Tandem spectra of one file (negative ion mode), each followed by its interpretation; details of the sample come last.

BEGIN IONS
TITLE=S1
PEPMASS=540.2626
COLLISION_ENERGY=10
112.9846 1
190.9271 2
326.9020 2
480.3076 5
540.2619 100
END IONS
The ion is C27H42NO8S-. This scan alone may not settle the call.

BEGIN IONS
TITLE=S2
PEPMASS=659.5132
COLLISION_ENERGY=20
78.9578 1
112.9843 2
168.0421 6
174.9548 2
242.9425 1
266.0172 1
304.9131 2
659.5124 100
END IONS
Probably SM 31:1;O2, C36H73N2O6P, as [M-H]-.

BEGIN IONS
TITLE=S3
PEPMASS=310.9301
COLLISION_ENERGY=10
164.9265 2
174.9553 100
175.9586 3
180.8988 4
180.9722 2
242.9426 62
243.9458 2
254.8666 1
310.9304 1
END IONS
Reads as inorganic or metal-containing ion. (p = 0.80).

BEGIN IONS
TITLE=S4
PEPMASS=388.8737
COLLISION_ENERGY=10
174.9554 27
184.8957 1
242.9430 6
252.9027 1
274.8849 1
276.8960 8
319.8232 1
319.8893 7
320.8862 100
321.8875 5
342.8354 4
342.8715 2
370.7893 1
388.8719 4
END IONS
Reads as inorganic or metal-containing ion. (p = 0.80).

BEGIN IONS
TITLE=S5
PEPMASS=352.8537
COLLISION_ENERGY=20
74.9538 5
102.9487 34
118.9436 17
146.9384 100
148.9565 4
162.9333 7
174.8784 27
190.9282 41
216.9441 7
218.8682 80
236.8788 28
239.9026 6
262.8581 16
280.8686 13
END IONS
Reads as inorganic or metal-containing ion. (p = 0.80).

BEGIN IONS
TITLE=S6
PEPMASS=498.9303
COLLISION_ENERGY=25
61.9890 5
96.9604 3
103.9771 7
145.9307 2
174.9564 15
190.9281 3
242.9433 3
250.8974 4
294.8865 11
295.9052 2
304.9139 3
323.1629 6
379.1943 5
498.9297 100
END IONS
Reads as inorganic or metal-containing ion. (p = 0.65).

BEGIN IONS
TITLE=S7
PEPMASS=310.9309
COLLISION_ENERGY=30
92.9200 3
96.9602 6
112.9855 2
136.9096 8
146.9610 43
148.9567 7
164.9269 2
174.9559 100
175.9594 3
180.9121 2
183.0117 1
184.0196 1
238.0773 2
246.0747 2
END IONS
Reads as inorganic or metal-containing ion. (p = 0.80).

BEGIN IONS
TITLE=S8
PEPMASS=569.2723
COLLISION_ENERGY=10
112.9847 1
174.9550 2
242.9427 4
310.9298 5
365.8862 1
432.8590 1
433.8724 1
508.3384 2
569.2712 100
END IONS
The ion is C25H46O12P-. This scan alone may not settle the call.

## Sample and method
Species named by the depositors: Homo sapiens
Study: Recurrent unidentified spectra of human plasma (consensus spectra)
